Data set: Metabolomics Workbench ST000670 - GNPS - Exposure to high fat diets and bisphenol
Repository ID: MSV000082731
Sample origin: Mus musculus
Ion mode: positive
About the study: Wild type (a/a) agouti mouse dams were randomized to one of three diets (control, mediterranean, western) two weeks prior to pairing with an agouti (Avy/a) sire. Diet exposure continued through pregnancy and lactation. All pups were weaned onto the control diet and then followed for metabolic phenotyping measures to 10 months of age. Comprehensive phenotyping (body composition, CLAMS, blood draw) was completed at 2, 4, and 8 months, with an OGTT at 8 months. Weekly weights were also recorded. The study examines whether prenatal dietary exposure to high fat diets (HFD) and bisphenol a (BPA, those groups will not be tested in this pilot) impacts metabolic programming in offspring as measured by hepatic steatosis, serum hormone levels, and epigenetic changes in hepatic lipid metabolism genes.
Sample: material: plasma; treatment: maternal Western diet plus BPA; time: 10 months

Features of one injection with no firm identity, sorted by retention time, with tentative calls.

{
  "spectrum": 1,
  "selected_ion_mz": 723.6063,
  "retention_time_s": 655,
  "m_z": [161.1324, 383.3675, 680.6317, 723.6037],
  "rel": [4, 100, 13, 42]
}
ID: A weak lead: CE 22:4, C49H80O2, [M+Na]+. Another ion of the same compound would help confirm this. (p = 0.64).
Assigned peaks: m/z 161.1324 C12H17+ | m/z 723.6037 precursor

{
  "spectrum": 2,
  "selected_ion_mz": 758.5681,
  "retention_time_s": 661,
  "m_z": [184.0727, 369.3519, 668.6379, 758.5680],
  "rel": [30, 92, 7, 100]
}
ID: Likely the lipid PC 34:2 (C42H80NO8P, [M+H]+). (p = 0.82).
Assigned peaks: m/z 184.0727 C5H15NO4P+ | m/z 369.3519 C27H45+ | m/z 758.5680 precursor

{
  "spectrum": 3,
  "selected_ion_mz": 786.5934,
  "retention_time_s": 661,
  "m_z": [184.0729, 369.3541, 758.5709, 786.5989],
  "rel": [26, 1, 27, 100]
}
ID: Best ion formula, uncertain: C44H85NO8P+. (p = 0.72).
Assigned peaks: m/z 184.0729 C5H15NO4P+ | m/z 369.3541 C27H45+ | m/z 758.5709 C42H81NO8P+ loss of C2H4 | m/z 786.5989 precursor

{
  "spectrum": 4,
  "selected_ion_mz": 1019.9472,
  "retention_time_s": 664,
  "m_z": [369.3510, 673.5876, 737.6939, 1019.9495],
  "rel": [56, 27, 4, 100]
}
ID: Tentatively CC(C)CCCC(C)C1CCC2C3CC=C4CC(CCCCCCCCC=CCCCCCCCC(=O)OC5CCC6(C)C(=CCC7C6CCC6(C)C(C(C)CCCC(C)C)CCC76)C5)CCC4(C)C3CCC12C or a related isomer (C72H122O2, [M+H]+). A better scan would help confirm this. (p = 0.63).
Assigned peaks: m/z 369.3510 C27H45+ | m/z 673.5876 C47H77O2+ | m/z 737.6939 C54H89+ | m/z 1019.9495 precursor
Possible structures for C72H122O2 [M+H]+ (probability): CC(C)CCCC(C)C1CCC2C3CC=C4CC(CCCCCCCCC=CCCCCCCCC(=O)OC5CCC6(C)C(=CCC7C6CCC6(C)C(C(C)CCCC(C)C)CCC76)C5)CCC4(C)C3CCC12C: 0.63 | none of these: 0.37

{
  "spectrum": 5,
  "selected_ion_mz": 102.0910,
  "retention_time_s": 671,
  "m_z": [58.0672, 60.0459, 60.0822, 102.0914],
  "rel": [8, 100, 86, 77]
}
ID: Best ion formula, uncertain: C5H12NO+.

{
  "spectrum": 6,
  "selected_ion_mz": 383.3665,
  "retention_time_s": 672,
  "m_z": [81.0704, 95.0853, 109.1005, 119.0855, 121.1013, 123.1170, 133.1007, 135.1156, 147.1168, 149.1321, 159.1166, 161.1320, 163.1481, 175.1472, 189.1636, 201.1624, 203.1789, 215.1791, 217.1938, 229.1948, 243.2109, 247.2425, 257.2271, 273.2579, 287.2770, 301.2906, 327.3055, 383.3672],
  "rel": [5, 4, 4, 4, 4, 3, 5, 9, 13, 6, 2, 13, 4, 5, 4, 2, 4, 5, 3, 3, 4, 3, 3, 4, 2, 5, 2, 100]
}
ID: Best ion formula, uncertain: C28H47+. A better scan would help confirm this. (p = 0.84).
Assigned peaks: m/z 81.0704 C6H9+ | m/z 95.0853 C7H11+ | m/z 109.1005 C8H13+ | m/z 119.0855 C9H11+ | m/z 121.1013 C9H13+ | m/z 123.1170 C9H15+ | m/z 133.1007 C10H13+ | m/z 147.1168 C11H15+ | m/z 149.1321 C11H17+ | m/z 159.1166 C12H15+ | m/z 161.1320 C12H17+ | m/z 163.1481 C12H19+ | m/z 175.1472 C13H19+ | m/z 189.1636 C14H21+ loss of C14H26 | m/z 201.1624 C15H21+ loss of C13H26 | m/z 203.1789 C15H23+ loss of C13H24 | m/z 215.1791 C16H23+ loss of C12H24 | m/z 217.1938 C16H25+ loss of C12H22 | m/z 229.1948 C17H25+ loss of C11H22 | m/z 243.2109 C18H27+ loss of C10H20 | m/z 247.2425 C18H31+ loss of C10H16 | m/z 257.2271 C19H29+ loss of C9H18 | m/z 273.2579 C20H33+ loss of C8H14 | m/z 301.2906 C22H37+ loss of C6H10 | m/z 327.3055 C24H39+ loss of C4H8 | m/z 383.3672 precursor
Possible structures (probability): Campesterol, CC(C)C(C)CCC(C)C1CCC2C3CC=C4CC(O)CCC4(C)C3CCC12C as [M+H-H2O]+: 0.07 | 6alpha-hydroxycampestanol, CC(C)C(C)CCC(C)C1CCC2C3CC(O)C4CC(O)CCC4(C)C3CCC12C as [M+H-2H2O]+: 0.07 | C=C1CCC2(C)C(=CCC3C2CCC2(C)C(C(C)CCCC(C)C)CCC32)C1 as [M+H]+: 0.03 | CC(C)CCCCC(C)C1CCC2C3CC=C4CC(O)CCC4(C)C3CCC12C as [M+H-H2O]+ (in silico): 0.03 | CC(CCCC(C)(C)C)C1CCC2C3CC=C4CC(O)CCC4(C)C3CCC12C as [M+H-H2O]+: 0.03 | none of these: 0.77

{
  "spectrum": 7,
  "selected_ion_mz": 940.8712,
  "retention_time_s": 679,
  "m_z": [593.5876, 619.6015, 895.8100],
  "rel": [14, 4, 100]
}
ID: Best ion formula, uncertain: C61H114NO5+.
Assigned peaks: m/z 593.5876 C39H77O3+ | m/z 619.6015 C41H79O3+ | m/z 895.8100 C59H107O5+ loss of C2H7N

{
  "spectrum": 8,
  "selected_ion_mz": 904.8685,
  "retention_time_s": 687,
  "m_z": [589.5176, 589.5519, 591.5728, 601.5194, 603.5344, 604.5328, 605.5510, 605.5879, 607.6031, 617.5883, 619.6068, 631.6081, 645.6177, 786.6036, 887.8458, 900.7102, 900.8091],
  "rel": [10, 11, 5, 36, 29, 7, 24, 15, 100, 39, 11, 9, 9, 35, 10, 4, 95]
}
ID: Likely formula C58H110O5 ([M+NH4]+, ion C58H114NO5+). (p = 0.74).
Assigned peaks: m/z 589.5519 C39H73O3+ | m/z 591.5728 C39H75O3+ | m/z 605.5510 C39H73O4+ | m/z 605.5879 C40H77O3+ | m/z 607.6031 C40H79O3+ | m/z 617.5883 C41H77O3+ | m/z 619.6068 C41H79O3+ | m/z 645.6177 C43H81O3+ | m/z 887.8458 C58H111O5+ loss of NH3
